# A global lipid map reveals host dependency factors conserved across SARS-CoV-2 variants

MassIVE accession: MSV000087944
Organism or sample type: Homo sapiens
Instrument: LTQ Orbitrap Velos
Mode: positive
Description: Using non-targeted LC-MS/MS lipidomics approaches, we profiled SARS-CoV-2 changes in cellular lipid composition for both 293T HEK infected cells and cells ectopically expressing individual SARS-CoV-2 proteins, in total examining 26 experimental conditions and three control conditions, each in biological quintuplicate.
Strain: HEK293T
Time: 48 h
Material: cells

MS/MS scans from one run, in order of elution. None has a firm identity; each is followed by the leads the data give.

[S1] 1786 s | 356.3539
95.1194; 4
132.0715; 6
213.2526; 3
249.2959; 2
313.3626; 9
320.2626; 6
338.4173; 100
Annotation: Tentative composition C22H46NO2+. Much of the strong signal is not assigned to this ion.

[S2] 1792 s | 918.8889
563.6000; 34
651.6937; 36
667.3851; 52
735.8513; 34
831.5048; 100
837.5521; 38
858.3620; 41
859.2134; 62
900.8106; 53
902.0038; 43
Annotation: Tentative composition C59H116NO5+. This scan alone may not settle the call.

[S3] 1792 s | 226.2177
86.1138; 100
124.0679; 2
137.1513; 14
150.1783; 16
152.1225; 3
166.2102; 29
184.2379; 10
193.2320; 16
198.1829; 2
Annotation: Tentative composition C14H28NO+. This scan alone may not settle the call. Much of the strong signal is not assigned to this ion.

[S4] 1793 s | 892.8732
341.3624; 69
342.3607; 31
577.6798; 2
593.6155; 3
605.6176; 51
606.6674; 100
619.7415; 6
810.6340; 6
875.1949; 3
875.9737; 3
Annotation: Tentative composition C57H114NO5+. This scan alone may not settle the call.

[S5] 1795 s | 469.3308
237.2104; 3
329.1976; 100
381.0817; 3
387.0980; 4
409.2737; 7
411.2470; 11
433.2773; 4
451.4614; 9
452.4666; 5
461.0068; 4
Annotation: Tentative composition C28H46NaO4+. This scan alone may not settle the call. Much of the strong signal is not assigned to this ion.

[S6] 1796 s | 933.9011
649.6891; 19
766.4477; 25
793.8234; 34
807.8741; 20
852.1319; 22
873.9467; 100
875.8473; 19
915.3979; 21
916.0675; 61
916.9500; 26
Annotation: Tentative composition C59H117N2O5+. Another ion of the same compound would help confirm this.

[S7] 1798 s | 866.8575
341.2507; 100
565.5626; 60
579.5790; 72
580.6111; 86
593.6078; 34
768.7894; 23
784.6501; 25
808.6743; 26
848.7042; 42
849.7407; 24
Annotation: Tentative composition C55H112NO5+.

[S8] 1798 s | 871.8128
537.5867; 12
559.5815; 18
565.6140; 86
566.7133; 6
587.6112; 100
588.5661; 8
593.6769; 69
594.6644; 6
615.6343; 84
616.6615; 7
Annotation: Tentative composition C55H108NaO5+. Another ion of the same compound would help confirm this.

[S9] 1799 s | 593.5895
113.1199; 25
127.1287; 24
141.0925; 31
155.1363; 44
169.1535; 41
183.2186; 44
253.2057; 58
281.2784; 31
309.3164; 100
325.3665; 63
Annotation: Tentative composition C39H77O3+. Much of the strong signal is not assigned to this ion.

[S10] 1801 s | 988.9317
577.5621; 27
603.5597; 33 (C36H75O6+)
605.6161; 25
631.6404; 4
661.6729; 10
687.6763; 25
689.6724; 100
715.7302; 24
717.7049; 6
971.8615; 25
Annotation: Tentative composition C63H122NO6+.

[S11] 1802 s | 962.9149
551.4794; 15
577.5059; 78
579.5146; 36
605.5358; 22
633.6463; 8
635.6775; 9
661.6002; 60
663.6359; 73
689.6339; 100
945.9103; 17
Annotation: Composition C61H120NO6+; not identified further.

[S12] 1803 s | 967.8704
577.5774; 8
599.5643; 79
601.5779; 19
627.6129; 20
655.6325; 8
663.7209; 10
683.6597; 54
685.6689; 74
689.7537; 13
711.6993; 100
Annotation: Tentative composition C61H116NaO6+. Another ion of the same compound would help confirm this.

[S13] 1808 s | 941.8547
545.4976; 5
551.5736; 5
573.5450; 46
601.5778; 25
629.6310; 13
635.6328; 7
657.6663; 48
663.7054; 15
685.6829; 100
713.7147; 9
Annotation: Composition C59H114NaO6+; not identified further. This scan alone may not settle the call.

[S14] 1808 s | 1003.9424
592.6771; 11 (C41H86N+)
704.1775; 10
704.7943; 15
716.8048; 18 (C50H102N+)
721.6505; 100 (C44H85N2O5+)
730.8289; 16
943.8889; 34 (C60H115N2O5+)
946.0555; 22
985.9241; 16
987.0136; 17
Annotation: Tentative composition C63H123N2O6+. Another ion of the same compound would help confirm this.

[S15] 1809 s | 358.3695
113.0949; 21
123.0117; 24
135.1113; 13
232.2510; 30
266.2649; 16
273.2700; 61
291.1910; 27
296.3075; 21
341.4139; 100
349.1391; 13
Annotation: Tentative composition C22H48NO2+.

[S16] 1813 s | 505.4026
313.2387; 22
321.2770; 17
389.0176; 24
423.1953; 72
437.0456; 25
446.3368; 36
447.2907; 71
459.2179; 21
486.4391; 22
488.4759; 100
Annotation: Tentative composition C30H53N2O4+. This scan alone may not settle the call. Much of the strong signal is not assigned to this ion.

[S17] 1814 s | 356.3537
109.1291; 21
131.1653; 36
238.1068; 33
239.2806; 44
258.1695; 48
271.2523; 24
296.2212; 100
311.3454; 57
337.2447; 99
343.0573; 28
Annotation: Tentative composition C22H46NO2+.

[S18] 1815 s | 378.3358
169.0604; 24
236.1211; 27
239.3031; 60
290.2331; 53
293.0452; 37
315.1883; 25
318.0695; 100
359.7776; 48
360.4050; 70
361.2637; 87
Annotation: Tentative composition C22H45NNaO2+. Another ion of the same compound would help confirm this. Much of the strong signal is not assigned to this ion.

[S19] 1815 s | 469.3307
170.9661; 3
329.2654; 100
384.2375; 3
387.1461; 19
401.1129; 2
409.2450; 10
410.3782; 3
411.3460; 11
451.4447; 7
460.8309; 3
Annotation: Tentative composition C28H46NaO4+. This scan alone may not settle the call.

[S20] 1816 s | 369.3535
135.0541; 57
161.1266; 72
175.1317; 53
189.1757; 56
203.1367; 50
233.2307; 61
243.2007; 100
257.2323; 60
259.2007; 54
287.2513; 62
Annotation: Composition C27H45+; not identified further. This scan alone may not settle the call. Much of the strong signal is not assigned to this ion.

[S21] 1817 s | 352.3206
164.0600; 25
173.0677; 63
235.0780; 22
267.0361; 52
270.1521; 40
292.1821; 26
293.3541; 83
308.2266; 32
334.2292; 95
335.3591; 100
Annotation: Tentative composition C20H43NNaO2+. Another ion of the same compound would help confirm this. Much of the strong signal is not assigned to this ion.

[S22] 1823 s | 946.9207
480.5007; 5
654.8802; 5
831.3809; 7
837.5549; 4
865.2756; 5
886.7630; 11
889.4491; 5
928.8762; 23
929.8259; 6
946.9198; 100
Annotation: Tentative composition C61H120NO5+. This scan alone may not settle the call.

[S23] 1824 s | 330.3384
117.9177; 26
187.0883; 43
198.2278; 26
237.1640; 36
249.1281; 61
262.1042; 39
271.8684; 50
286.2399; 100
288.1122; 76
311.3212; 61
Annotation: Tentative composition C20H44NO2+. Much of the strong signal is not assigned to this ion.

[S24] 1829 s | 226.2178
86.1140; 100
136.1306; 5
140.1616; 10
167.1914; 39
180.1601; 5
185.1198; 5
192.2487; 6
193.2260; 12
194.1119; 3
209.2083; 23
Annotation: Tentative composition C14H28NO+. This scan alone may not settle the call. Much of the strong signal is not assigned to this ion.

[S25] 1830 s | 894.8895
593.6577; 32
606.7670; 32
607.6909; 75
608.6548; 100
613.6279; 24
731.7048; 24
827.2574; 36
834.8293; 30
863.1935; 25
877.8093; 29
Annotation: Tentative composition C57H116NO5+. This scan alone may not settle the call.

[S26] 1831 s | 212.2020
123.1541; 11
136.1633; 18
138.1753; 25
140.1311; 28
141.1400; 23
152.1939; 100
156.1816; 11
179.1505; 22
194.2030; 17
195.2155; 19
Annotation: Tentative composition C13H26NO+. Much of the strong signal is not assigned to this ion.

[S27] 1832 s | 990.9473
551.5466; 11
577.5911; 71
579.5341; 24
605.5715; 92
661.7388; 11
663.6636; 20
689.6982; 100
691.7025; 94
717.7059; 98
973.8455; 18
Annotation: Tentative composition C63H124NO6+.

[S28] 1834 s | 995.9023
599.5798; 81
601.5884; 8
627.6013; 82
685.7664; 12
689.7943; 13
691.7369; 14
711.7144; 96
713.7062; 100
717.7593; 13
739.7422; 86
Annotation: Tentative composition C65H119O6+. This scan alone may not settle the call.

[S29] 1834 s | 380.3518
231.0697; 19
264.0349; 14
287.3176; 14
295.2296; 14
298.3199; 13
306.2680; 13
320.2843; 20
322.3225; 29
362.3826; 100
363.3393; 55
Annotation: Composition C22H47NNaO2+; not identified further. Another ion of the same compound would help confirm this. Much of the strong signal is not assigned to this ion.

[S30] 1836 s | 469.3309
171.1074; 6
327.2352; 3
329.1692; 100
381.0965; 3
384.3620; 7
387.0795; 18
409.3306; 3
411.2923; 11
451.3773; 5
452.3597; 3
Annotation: Tentative composition C28H46NaO4+.

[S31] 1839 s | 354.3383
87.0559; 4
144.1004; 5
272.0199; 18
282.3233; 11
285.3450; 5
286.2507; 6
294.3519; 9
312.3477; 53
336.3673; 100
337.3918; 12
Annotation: Tentative composition C22H44NO2+. Much of the strong signal is not assigned to this ion.

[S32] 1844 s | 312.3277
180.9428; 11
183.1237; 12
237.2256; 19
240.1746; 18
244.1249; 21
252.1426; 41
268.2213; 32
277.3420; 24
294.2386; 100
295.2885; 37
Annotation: Tentative composition C20H42NO+. Much of the strong signal is not assigned to this ion.

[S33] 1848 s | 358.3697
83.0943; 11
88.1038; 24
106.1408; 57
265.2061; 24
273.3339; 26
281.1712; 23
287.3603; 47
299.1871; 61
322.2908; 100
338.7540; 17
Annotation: Tentative composition C22H48NO2+. Much of the strong signal is not assigned to this ion.

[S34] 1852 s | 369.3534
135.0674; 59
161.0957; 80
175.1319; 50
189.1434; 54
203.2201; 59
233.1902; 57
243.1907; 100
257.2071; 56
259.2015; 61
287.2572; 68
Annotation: Composition C27H45+; not identified further. This scan alone may not settle the call. Much of the strong signal is not assigned to this ion.
